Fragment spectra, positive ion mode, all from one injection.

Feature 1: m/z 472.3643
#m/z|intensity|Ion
177.128|100|C12H17O+
391.285|41|C24H39O4+ (loss of C2H11NO2)
135.081|25|C9H11O+
423.311|16|C25H43O5+ (loss of CH7NO)
207.138|15|C13H19O2+
133.101|14|C10H13+
151.112|12|C10H15O+
305.212|6|
109.065|6|C7H9O+
215.164|5|C12H23O3+
359.260|5|C23H35O3+
149.096|4|C10H13O+
91.054|4|C7H7+
183.139|4|
81.070|4|
107.086|3|
109.102|3|
87.081|3|
123.117|3|
123.081|3|
93.070|3|
105.070|2|
Assignment: Best ion formula, uncertain: C26H50NO6+. Estimated probability 0.75. Eluted at 11.2 min.

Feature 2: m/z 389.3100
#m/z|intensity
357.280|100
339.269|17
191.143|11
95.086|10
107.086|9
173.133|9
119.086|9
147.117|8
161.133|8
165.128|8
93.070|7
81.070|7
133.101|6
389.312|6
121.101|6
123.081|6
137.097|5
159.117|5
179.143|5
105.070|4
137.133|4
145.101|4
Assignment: By mass alone: 173.133 C13H17+, 165.128 C11H17O+, 161.133 C12H17+, 147.117 C11H15+, 133.101 C10H13+, 123.081 C8H11O+, 121.101 C9H13+, 119.086 C9H11+, 107.086 C8H11+, 95.086 C7H11+, 93.070 C7H9+, 81.070 C6H9+. Eluted at 11.4 min.

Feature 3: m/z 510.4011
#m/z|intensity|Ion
117.055|100|C5H9O3+
89.060|21|C4H9O2+
311.170|12|C13H27O8+
161.081|11|C7H13O4+
133.086|10|C6H13O3+
85.101|8|C6H13+
510.401|7|C26H56NO8+ precursor
177.113|5|C8H17O4+
447.346|2|
117.091|2|
103.075|2|
Assignment: [M+NH4]+ of C26H52O8; a weak lead is CCCCCCCCCCCCCOCCOCCOCCOCCOCCOCC(=O)OC or something close to it. Estimated probability 0.52. Eluted at 11.3 min.
Ranked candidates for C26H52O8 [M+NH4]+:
  0.52 CCCCCCCCCCCCCOCCOCCOCCOCCOCCOCC(=O)OC
  0.48 not listed

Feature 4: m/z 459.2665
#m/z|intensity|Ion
403.204|100|C23H32O4P+ (loss of C4H8)
291.078|55|C15H16O4P+
347.142|44|C19H24O4P+
459.264|12|C27H40O4P+ precursor
95.086|3|
81.070|3|
Assignment: Best ion formula, uncertain: C27H40O4P+. Estimated probability 0.54. Eluted at 11.3 min.

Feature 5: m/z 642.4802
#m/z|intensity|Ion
117.055|100|C5H9O3+
89.060|22|C4H9O2+
133.086|11|C6H13O3+
642.486|10|C32H68NO11+ precursor
161.082|9|
85.102|9|C6H13+
255.234|7|
447.346|3|
87.045|3|
133.102|3|
95.086|3|
85.065|2|
81.070|2|
177.115|2|
Assignment: [M+NH4]+ of C32H64O11; a weak lead is CCCCCCCCCCCCCOCCOCCOCCOCCOCCOCCOCCOCCOCC(=O)OC or something close to it. Likely class: Carboxylic acids and derivatives. Estimated probability 0.56. Eluted at 11.3 min.
Ranked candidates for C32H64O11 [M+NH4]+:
  0.56 CCCCCCCCCCCCCOCCOCCOCCOCCOCCOCCOCCOCCOCC(=O)OC
  0.44 not listed

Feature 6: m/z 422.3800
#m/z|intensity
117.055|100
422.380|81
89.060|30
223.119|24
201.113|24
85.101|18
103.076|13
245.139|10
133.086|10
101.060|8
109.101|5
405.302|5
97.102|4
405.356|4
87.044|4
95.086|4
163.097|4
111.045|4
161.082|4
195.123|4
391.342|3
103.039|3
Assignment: By mass alone: 133.086 C6H13O3+, 117.055 C5H9O3+, 103.076 C5H11O2+, 101.060 C5H9O2+, 89.060 C4H9O2+, 85.101 C6H13+. Possible markers: 89.060 (polyethylene glycol unit). Eluted at 11.4 min.

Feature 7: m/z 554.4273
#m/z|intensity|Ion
117.055|100|C5H9O3+
89.060|22|C4H9O2+
133.086|10|C6H13O3+
161.081|9|C7H13O4+
85.101|8|C6H13+
554.430|6|C28H60NO9+ precursor
355.197|5|C15H31O9+
355.069|3|
87.044|3|
177.112|3|
447.348|3|
103.076|3|
285.010|2|
97.101|2|
111.117|2|
109.101|2|
95.086|2|
Assignment: [M+NH4]+ of C28H56O9; probably CCCCCCCCCCCCCOCCOCCOCCOCCOCCOCCOCC(=O)OC or a near isomer. Likely class: Carboxylic acids and derivatives. Estimated probability 0.71. Eluted at 11.3 min.
Ranked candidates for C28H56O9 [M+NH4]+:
  0.71 CCCCCCCCCCCCCOCCOCCOCCOCCOCCOCCOCC(=O)OC
  0.29 not listed

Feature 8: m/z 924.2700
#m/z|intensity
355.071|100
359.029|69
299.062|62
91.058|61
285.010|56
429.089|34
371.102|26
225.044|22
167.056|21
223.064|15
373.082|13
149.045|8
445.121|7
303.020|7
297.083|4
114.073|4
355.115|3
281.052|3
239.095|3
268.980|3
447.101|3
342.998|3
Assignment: Reads as siloxane background ion. Estimated probability 0.95. Eluted at 11.3 min.

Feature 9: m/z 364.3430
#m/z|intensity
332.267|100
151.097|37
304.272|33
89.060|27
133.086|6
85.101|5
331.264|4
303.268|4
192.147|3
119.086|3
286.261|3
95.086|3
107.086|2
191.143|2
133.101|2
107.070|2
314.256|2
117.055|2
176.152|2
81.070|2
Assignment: Ion C20H46NO4+, likely [M+NH4]+ of C20H42O4; structure open. Some main peaks are unassigned, so the spectrum may be mixed. Eluted at 11.3 min.

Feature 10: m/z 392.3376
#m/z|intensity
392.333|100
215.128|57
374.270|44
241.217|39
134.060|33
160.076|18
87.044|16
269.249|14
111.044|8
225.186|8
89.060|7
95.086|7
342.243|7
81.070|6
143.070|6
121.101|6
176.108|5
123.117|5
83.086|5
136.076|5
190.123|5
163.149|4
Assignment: By mass alone: 163.149 C12H19+, 143.070 C7H11O3+, 136.076 C8H10NO+, 123.117 C9H15+, 121.101 C9H13+, 111.044 C6H7O2+, 95.086 C7H11+, 89.060 C4H9O2+, 87.044 C4H7O2+, 83.086 C6H11+, 81.070 C6H9+. Eluted at 11.2 min.

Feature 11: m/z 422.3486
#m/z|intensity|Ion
117.055|100|C5H9O3+
223.118|27|C9H19O6+
85.101|11|C6H13+
163.097|8|C7H15O4+
149.024|7|
89.060|7|
87.044|7|C4H7O2+
191.091|3|
99.044|3|
133.086|3|
161.082|3|
103.039|3|
201.112|3|
103.075|2|
109.102|2|
135.065|2|
95.086|2|
Assignment: [M+NH4]+ of C22H44O6; a weak lead is methyl 2-[2-[2-(2-tridecoxyethoxy)ethoxy]ethoxy]acetate, CCCCCCCCCCCCCOCCOCCOCCOCC(=O)OC or something close to it. Likely class: Carboxylic acids and derivatives. Estimated probability 0.62. Eluted at 11.2 min.
Ranked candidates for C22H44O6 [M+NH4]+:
  0.62 methyl 2-[2-[2-(2-tridecoxyethoxy)ethoxy]ethoxy]acetate, CCCCCCCCCCCCCOCCOCCOCCOCC(=O)OC
  0.38 not listed

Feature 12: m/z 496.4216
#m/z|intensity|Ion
89.060|100|
133.086|58|
479.395|24|C26H55O7+ (loss of NH3)
283.175|21|C12H27O7+
85.101|20|C6H13+
177.113|18|
429.337|14|
109.102|8|C8H13+
447.349|8|
97.101|8|C7H13+
83.086|5|C6H11+
95.086|5|C7H11+
182.155|5|C11H20NO+
239.148|4|C10H23O6+
247.207|4|
397.310|4|
285.279|4|
87.044|3|
83.049|3|
111.117|3|
107.086|3|
107.070|3|
Assignment: [M+NH4]+ of C26H54O7; a weak lead is 3,6,9,12,15,18-Hexaoxadotriacontan-1-ol, CCCCCCCCCCCCCCOCCOCCOCCOCCOCCOCCO or something close to it. Likely class: Organooxygen compounds. Estimated probability 0.58. Eluted at 11.3 min.
Ranked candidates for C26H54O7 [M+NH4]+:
  0.58 3,6,9,12,15,18-Hexaoxadotriacontan-1-ol, CCCCCCCCCCCCCCOCCOCCOCCOCCOCCOCCO
  0.42 not listed

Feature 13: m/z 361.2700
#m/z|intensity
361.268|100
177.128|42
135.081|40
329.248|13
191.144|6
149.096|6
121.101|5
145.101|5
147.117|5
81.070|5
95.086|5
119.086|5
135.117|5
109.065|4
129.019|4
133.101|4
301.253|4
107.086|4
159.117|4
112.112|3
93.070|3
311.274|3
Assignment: By mass alone: 159.117 C12H15+, 149.096 C10H13O+, 147.117 C11H15+, 145.101 C11H13+, 135.117 C10H15+, 135.081 C9H11O+, 133.101 C10H13+, 129.019 C5H5O4+, 121.101 C9H13+, 119.086 C9H11+, 112.112 C7H14N+, 109.065 C7H9O+, 107.086 C8H11+, 95.086 C7H11+, 93.070 C7H9+, 81.070 C6H9+. Eluted at 11.4 min.

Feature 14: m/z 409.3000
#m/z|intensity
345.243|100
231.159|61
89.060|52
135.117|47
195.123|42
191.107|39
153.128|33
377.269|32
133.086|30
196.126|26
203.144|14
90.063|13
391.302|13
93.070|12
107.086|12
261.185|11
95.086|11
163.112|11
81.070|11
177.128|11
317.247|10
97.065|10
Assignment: By mass alone: 163.112 C11H15O+, 153.128 C10H17O+, 135.117 C10H15+, 133.086 C6H13O3+, 107.086 C8H11+, 97.065 C6H9O+, 95.086 C7H11+, 93.070 C7H9+, 89.060 C4H9O2+, 81.070 C6H9+. Possible markers: 133.086 (polyethylene glycol unit), 89.060 (polyethylene glycol unit). Eluted at 11.3 min.

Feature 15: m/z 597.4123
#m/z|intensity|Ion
580.386|100|C32H54NO8+ (loss of NH3)
316.176|42|C15H26NO6+
95.086|29|C7H11+
334.274|27|C21H36NO2+
265.217|23|C17H29O2+
81.070|22|C6H9+
137.133|20|C10H17+
155.107|20|C9H15O2+
121.102|19|C9H13+
109.102|15|C8H13+
107.086|15|C8H11+
155.144|14|C10H19O+
83.086|9|C6H11+
247.207|9|C17H27O+
426.251|8|C22H36NO7+
119.086|8|C9H11+
562.373|7|C32H52NO7+ (loss of H2O + NH3)
135.117|7|C10H15+
209.191|6|C14H25O+
219.212|6|C16H27+
149.132|5|C11H17+
127.076|5|C7H11O2+
Assignment: Ion C32H57N2O8+, likely [M+NH4]+ of C32H53NO8; structure open. Estimated probability 0.89. Eluted at 11.4 min.

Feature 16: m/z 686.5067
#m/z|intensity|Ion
117.055|100|C5H9O3+
89.060|34|C4H9O2+
299.062|32|C9H15O11+
355.071|27|
105.070|17|C8H9+
91.058|11|
686.506|9|C34H72NO12+ precursor
95.086|8|C7H11+
223.065|7|
181.123|7|C11H17O2+
85.102|6|C6H13+
133.101|6|C10H13+
285.008|6|
133.086|6|C6H13O3+
641.768|6|
255.233|6|C16H31O2+
161.081|6|C7H13O4+
145.101|5|C11H13+
123.117|5|C9H15+
107.086|5|C8H11+
175.133|5|C9H19O3+
81.070|5|C6H9+
Assignment: [M+NH4]+ of C34H68O12; a weak lead is CCCCCCCCCCCCCOCCOCCOCCOCCOCCOCCOCCOCCOCCOCC(=O)OC or something close to it. Likely class: Carboxylic acids and derivatives. Estimated probability 0.51. Eluted at 11.2 min.
Ranked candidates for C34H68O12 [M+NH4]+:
  0.27 CCCCCCCCCCCCCOCCOCCOCCOCCOCCOCCOCCOCCOCCOCC(=O)OC
  0.73 not listed

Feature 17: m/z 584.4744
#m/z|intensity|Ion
89.060|100|C4H9O2+
133.086|48|C6H13O3+
85.102|17|C6H13+
95.086|15|C7H11+
177.113|14|C8H17O4+
81.070|8|C6H9+
133.101|7|C10H13+
119.086|7|C9H11+
83.086|7|C6H11+
447.349|6|
567.444|6|
111.045|6|C6H7O2+
121.101|6|C9H13+
93.070|5|C7H9+
107.086|5|C8H11+
109.102|5|C8H13+
161.133|5|C12H17+
117.091|5|C6H13O2+
115.075|5|C6H11O2+
169.101|4|C13H13+
503.332|4|
105.070|4|C8H9+
Assignment: Ion C30H66NO9+, likely [M+NH4]+ of C30H62O9; structure open. This scan alone may not settle the call. Estimated probability 0.89. Eluted at 11.3 min.
Ranked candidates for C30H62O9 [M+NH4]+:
  0.44 CCCCCCCCCCCCCCOCCOCCOCCOCCOCCOCCOCCOCCO
  0.56 not listed

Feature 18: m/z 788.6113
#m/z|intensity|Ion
173.154|100|C10H21O2+
115.112|64|C7H15O+
117.091|38|C6H13O2+
447.346|13|
101.096|10|C6H13O+
231.196|9|C13H27O3+
175.134|6|C9H19O3+
115.076|6|C6H11O2+
233.174|3|
97.101|3|
127.076|2|
Assignment: Ion C40H86NO13+, likely [M+NH4]+ of C40H82O13; structure open. Estimated probability 0.88. Eluted at 11.3 min.
Ranked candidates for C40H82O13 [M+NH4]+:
  0.49 CCCCOCC(C)OCC(C)OCC(C)OCC(C)OCC(C)OCC(C)OCC(C)OCC(C)OCC(C)OCC(C)OCC(C)OCC(C)O
  0.15 CCCCOC(C)COC(C)COC(C)COC(C)COC(C)COC(C)COC(C)COC(C)COC(C)COC(C)COC(C)COC(C)CO
  0.36 not listed

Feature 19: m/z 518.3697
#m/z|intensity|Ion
83.086|100|C6H11+
243.160|68|C13H23O4+
161.081|66|C7H13O4+
111.044|50|C6H7O2+
129.055|45|C6H9O3+
341.270|42|C20H37O4+
143.071|42|C7H11O3+
215.128|40|C11H19O4+
147.065|33|C6H11O4+
101.060|16|C5H9O2+
115.076|12|C6H11O2+
83.049|7|C5H7O+
500.485|7|
447.348|7|
95.086|5|C7H11+
211.133|5|C12H19O3+
85.101|4|C6H13+
259.192|4|C14H27O4+
307.263|4|
229.144|4|
97.101|4|
97.065|3|
Assignment: Best ion formula, uncertain: C27H52NO8+. Estimated probability 0.56. Eluted at 11.2 min.

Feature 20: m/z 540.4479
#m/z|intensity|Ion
89.060|100|
133.086|63|
177.112|20|
85.101|17|C6H13+
523.422|13|C28H59O8+ (loss of NH3)
327.201|10|C14H31O8+
285.279|7|C18H37O2+
117.091|6|C6H13O2+
97.101|5|C7H13+
83.086|5|C6H11+
447.347|4|
111.117|4|
87.044|3|
221.139|3|
329.305|3|
283.175|3|
239.149|3|
107.071|2|
99.117|2|
Assignment: [M+NH4]+ of C28H58O8; a weak lead is CCCCCCCCCCCCCCOCCOCCOCCOCCOCCOCCOCCO or something close to it. Likely class: Organooxygen compounds. Estimated probability 0.53. Eluted at 11.3 min.
Ranked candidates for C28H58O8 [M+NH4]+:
  0.53 CCCCCCCCCCCCCCOCCOCCOCCOCCOCCOCCOCCO
  0.47 not listed

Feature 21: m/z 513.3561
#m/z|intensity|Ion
243.100|100|C8H20O6P+
89.060|81|C4H9O2+
131.107|60|C7H15O2+
145.123|42|C8H17O2+
187.037|22|C4H12O6P+
98.984|18|H4O4P+
101.096|11|C6H13O+
447.347|6|
125.000|5|C2H6O4P+
373.198|3|
Assignment: Ion C25H54O8P+, likely [M+H]+ of C25H53O8P; structure open. Estimated probability 0.78. Eluted at 11.2 min.

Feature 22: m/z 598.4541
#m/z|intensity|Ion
117.055|100|C5H9O3+
89.060|22|C4H9O2+
598.455|11|C30H64NO10+ precursor
133.086|10|C6H13O3+
161.081|10|C7H13O4+
85.102|9|C6H13+
117.091|4|
177.113|4|
87.044|3|
447.350|3|
255.233|2|
97.101|2|
81.070|2|
111.117|2|
83.086|2|
399.223|2|
Assignment: [M+NH4]+ of C30H60O10; a weak lead is CCCCCCCCCCCCCOCCOCCOCCOCCOCCOCCOCCOCC(=O)OC or something close to it. Likely class: Carboxylic acids and derivatives. Estimated probability 0.62. Eluted at 11.3 min.
Ranked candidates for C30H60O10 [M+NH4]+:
  0.62 CCCCCCCCCCCCCOCCOCCOCCOCCOCCOCCOCCOCC(=O)OC
  0.38 not listed

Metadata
Source given for the study: environmental samples
Mass spectrometer: Q Exactive
Preparation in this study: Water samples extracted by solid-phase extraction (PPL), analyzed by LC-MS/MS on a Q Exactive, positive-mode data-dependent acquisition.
Setting: coral reef, Moorea
Material: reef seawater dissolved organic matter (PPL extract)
Extract: solid-phase extraction (PPL)
Data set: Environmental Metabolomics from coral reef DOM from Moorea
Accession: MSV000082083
